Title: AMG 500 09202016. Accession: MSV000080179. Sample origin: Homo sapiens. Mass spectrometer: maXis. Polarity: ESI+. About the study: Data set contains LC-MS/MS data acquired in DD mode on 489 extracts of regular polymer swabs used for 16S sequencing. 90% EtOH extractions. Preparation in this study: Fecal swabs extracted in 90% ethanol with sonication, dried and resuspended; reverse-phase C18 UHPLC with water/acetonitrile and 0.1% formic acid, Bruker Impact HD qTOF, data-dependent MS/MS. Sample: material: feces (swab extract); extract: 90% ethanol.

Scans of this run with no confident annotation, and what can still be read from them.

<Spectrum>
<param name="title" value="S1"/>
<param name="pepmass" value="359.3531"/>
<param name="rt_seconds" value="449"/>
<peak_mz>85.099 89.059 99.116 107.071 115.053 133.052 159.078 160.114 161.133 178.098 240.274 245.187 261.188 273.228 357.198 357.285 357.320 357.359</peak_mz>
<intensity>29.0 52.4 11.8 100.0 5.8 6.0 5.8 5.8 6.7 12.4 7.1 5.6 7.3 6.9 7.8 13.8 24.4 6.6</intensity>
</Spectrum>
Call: Best ion formula, uncertain: C22H47O3+. This scan alone may not settle the call.

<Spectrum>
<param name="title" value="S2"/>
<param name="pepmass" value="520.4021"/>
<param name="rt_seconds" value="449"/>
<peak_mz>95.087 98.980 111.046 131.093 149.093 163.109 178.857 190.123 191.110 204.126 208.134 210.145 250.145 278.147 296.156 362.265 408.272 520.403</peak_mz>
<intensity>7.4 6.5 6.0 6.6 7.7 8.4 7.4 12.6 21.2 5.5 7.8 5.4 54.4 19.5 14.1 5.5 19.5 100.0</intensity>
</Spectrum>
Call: Best ion formula, uncertain: C28H58NO5S+. This scan alone may not settle the call.

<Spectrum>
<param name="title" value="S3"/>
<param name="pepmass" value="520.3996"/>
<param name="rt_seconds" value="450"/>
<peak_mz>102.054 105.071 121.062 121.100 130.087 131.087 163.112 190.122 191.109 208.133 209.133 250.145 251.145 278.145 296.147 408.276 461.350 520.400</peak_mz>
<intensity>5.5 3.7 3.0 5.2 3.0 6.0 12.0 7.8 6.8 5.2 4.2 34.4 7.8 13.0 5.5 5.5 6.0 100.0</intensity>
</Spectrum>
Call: Best ion formula, uncertain: C28H58NO5S+. This scan alone may not settle the call.
Peak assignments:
- m/z 102.054 C4H8NO2+
- m/z 130.087 C6H12NO2+
- m/z 163.112 C11H15O+
- m/z 190.122 C12H16NO+
- m/z 191.109 C9H19O2S+
- m/z 208.133 C12H18NO2+
- m/z 209.133 C16H17+
- m/z 250.145 C11H24NO3S+
- m/z 251.145 C15H23OS+
- m/z 408.276 C20H42NO5S+
- m/z 520.400 C28H58NO5S+ precursor
Structure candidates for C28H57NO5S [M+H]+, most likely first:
- 13% 2-(heptadecanoylamino)-3-hydroxyundecane-1-sulfonic acid, CCCCCCCCCCCCCCCCC(=O)NC(CS(=O)(=O)O)C(O)CCCCCCCC
- 87% something else
